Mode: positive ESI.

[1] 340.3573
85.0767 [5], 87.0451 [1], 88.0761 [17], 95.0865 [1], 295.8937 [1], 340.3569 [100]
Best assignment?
Tentative composition C22H46NO+. A better scan would help confirm this. It comes off at 6.3 min.
Chance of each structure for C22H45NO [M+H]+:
0.14 Docosanamide, CCCCCCCCCCCCCCCCCCCCCC(N)=O
0.03 4-octadecylmorpholine, CCCCCCCCCCCCCCCCCCN1CCOCC1
0.83 not listed
Peak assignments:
340.3569: C22H46NO+ precursor
95.0865: C7H11+
88.0761: C4H10NO+

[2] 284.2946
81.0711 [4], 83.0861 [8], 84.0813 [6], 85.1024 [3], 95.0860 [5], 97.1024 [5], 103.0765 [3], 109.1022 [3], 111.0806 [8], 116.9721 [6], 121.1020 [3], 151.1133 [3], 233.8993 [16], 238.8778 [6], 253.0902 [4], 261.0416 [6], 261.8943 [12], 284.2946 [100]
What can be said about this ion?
C18H38NO+; most likely C18H37NO as [M+H]+. No structure assigned. It comes off at 6.2 min.

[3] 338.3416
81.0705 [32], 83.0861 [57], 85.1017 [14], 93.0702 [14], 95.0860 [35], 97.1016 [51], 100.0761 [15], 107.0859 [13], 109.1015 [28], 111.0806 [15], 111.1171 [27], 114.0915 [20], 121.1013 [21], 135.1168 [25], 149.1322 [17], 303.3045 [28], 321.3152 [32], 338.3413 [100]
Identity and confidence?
C22H44NO+; most likely C22H43NO as [M+H]+. No structure assigned. Class: Fatty Acyls. It comes off at 6.2 min.
Peak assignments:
338.3413: C22H44NO+ precursor
321.3152: C22H41O+ (loss of NH3)
303.3045: C22H39+ (loss of H2O + NH3)
149.1322: C11H17+
135.1168: C10H15+
114.0915: C6H12NO+
111.1171: C8H15+
111.0806: C7H11O+
109.1015: C8H13+
107.0859: C8H11+
100.0761: C5H10NO+
97.1016: C7H13+
95.0860: C7H11+
93.0702: C7H9+
85.1017: C6H13+
83.0861: C6H11+
81.0705: C6H9+

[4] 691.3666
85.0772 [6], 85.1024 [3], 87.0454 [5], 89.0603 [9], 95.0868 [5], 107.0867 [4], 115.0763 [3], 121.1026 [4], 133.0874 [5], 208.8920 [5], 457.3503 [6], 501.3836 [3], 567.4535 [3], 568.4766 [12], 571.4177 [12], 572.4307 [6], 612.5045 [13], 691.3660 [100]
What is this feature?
Small ions: 89.0603 C4H9O2+. It comes off at 6.1 min.

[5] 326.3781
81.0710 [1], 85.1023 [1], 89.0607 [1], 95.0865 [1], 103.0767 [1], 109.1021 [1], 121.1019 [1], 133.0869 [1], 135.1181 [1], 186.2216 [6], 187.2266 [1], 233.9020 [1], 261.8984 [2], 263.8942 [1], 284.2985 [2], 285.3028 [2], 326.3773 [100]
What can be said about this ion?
[M]+ of C22H48N; a weak lead is Didecyl-dimethylammonium, CCCCCCCCCC[N+](C)(C)CCCCCCCCCC or something close to it. It comes off at 6.2 min.

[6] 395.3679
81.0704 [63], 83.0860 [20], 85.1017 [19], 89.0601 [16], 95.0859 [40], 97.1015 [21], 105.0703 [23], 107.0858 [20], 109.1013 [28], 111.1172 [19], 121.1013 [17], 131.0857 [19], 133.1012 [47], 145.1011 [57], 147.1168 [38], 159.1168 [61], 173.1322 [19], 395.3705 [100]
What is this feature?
Small ions: 173.1322 C13H17+, 159.1168 C12H15+, 147.1168 C11H15+, 145.1011 C11H13+, 131.0857 C10H11+, 111.1172 C8H15+, 109.1013 C8H13+, 107.0858 C8H11+, 105.0703 C8H9+, 97.1015 C7H13+, 95.0859 C7H11+, 89.0601 C4H9O2+, 85.1017 C6H13+, 83.0860 C6H11+, 81.0704 C6H9+. It comes off at 6.3 min.

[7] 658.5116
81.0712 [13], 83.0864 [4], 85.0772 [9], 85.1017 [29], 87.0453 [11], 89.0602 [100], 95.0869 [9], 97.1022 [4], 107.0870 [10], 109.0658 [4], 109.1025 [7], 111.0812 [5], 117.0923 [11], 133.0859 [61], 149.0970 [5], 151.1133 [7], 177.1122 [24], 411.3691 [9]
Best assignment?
[M+NH4]+ of C33H68O11; a weak lead is C13-Alcohol-10-ethoxylate, CCCCCCCCCCCCCOCCOCCOCCOCCOCCOCCOCCOCCOCCOCCO or something close to it. Class: Organooxygen compounds. A better scan would help confirm this. It comes off at 6.2 min.
Chance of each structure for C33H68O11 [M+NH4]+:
0.33 C13-Alcohol-10-ethoxylate, CCCCCCCCCCCCCOCCOCCOCCOCCOCCOCCOCCOCCOCCOCCO
0.04 CC(C)CCCCCCCCCCOCCOCCOCCOCCOCCOCCOCCOCCOCCOCCO
0.63 not listed
Peak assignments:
177.1122: C8H17O4+
111.0812: C7H11O+
109.0658: C7H9O+
97.1022: C7H13+
89.0602: C4H9O2+
85.1017: C6H13+
83.0864: C6H11+

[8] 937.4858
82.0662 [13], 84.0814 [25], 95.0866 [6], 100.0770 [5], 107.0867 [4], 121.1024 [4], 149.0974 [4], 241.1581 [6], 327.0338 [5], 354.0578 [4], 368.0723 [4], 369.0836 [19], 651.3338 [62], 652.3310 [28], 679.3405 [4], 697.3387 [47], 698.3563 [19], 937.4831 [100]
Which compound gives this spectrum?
Small ions: 84.0814 C5H10N+. It comes off at 6.3 min.

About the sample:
Source given for the study: drinking fountain
MS platform: Q Exactive
Preparation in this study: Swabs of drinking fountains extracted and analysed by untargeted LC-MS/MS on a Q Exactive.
Setting: public drinking fountain
Material: drinking fountain swab
Project: Wide MS Course Human Habitat Group 5
